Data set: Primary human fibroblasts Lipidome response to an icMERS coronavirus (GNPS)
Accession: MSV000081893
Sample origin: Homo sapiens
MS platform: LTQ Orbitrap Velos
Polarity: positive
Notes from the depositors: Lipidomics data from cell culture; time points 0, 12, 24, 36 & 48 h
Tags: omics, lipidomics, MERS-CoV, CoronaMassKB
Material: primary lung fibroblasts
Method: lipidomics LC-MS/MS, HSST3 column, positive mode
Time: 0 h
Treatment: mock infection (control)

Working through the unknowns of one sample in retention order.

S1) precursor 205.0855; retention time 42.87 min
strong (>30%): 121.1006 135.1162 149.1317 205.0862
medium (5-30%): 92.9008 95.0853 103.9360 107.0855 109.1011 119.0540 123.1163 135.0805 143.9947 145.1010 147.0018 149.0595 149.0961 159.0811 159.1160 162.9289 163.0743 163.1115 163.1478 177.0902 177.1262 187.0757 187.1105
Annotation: Ion C12H13O3+, likely [M+H]+ of C12H12O3; structure open.

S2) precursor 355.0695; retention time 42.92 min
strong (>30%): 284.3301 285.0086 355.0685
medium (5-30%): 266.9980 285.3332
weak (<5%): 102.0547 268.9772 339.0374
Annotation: Likely siloxane background ion.

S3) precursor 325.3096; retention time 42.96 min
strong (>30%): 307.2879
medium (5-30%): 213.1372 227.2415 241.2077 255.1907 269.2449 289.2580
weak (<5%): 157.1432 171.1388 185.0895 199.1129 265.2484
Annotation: Ion formula C21H41O2+; adduct and structure open. This scan alone may not settle the call. Some main peaks are unassigned, so the spectrum may be mixed.

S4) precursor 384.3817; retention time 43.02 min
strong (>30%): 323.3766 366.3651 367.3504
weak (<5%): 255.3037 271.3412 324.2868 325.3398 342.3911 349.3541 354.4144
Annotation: Ion formula probably C24H50NO2+. This scan alone may not settle the call.

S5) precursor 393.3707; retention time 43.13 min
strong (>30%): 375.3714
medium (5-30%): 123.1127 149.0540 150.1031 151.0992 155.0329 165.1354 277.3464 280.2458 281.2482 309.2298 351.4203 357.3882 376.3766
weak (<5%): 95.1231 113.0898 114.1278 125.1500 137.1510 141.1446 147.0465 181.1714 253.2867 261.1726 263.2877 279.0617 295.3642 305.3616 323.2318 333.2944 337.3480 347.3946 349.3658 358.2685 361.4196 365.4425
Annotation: Ion formula probably C26H49O2+. This scan alone may not settle the call. Some main peaks are unassigned, so the spectrum may be mixed.

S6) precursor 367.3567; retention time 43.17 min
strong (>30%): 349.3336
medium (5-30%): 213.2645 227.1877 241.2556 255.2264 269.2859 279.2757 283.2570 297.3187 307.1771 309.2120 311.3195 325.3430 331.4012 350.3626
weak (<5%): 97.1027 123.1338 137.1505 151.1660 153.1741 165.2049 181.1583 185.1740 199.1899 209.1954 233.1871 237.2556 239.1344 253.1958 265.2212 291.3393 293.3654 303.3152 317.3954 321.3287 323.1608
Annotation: Ion formula probably C24H47O2+. Some main peaks are unassigned, so the spectrum may be mixed.

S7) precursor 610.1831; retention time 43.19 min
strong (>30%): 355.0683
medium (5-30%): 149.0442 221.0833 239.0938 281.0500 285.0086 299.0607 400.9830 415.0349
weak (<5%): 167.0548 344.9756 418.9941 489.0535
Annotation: Likely siloxane background ion.

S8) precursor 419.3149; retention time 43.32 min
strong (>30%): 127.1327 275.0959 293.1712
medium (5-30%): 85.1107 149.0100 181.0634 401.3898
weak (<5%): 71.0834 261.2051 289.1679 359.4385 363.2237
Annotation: Ion formula C26H43O4+; adduct and structure open. This scan alone may not settle the call. Some main peaks are unassigned, so the spectrum may be mixed.

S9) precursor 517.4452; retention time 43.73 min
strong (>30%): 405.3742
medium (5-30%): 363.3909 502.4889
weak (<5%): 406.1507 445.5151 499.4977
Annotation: Candidate ion formulas, none certain: C30H61O6+, score 0.43.

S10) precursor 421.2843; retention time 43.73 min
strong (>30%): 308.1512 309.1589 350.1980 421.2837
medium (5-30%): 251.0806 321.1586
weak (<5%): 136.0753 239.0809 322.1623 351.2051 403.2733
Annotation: Ion C27H37N2O2+, likely [M+H]+ of C27H36N2O2; structure open.
Peak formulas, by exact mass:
  421.2837 = C27H37N2O2+ precursor
  403.2733 = C27H35N2O+ (loss of H2O)
  351.2051 = C22H27N2O2+ (loss of C5H10)
  350.1980 = C22H26N2O2+•
  321.1586 = C20H21N2O2+
  309.1589 = C19H21N2O2+
  308.1512 = C19H20N2O2+•
  251.0806 = C15H11N2O2+
Ranked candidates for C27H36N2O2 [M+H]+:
  CCCCCCCCNc1ccc(NCCCCC)c2c1C(=O)c1ccccc1C2=O (in silico): 16%
  CCCCC(CC)CNc1ccc(NCCC(C)C)c2c1C(=O)c1ccccc1C2=O: 12%
  other: 72%

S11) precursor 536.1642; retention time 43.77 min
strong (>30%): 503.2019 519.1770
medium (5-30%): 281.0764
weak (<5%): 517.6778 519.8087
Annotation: Likely siloxane background ion. This scan alone may not settle the call.

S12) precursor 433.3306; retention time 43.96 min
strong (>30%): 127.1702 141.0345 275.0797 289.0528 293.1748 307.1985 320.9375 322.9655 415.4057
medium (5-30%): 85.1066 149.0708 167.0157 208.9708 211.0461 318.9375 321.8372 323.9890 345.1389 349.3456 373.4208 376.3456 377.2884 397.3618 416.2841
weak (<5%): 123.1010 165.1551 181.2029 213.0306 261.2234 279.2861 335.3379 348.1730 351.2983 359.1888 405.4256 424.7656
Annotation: Ion formula probably C27H45O4+. This scan alone may not settle the call. Some main peaks are unassigned, so the spectrum may be mixed.

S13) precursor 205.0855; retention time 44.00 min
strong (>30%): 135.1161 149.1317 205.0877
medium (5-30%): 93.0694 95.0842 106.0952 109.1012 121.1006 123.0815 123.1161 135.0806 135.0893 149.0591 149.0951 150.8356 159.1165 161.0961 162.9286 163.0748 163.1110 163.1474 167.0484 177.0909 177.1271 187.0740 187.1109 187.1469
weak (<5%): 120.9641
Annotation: Ion formula C12H13O3+; adduct and structure open. This scan alone may not settle the call.

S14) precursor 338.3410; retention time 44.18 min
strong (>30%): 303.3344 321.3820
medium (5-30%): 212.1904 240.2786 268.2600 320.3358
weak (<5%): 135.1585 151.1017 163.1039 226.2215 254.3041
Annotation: Ion formula C22H44NO+; adduct and structure open. This scan alone may not settle the call. Some main peaks are unassigned, so the spectrum may be mixed.

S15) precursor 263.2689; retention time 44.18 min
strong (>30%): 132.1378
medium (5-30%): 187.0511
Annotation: Ion formula probably C14H35N2O2+.
Peak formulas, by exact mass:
  132.1378 = C7H18NO+
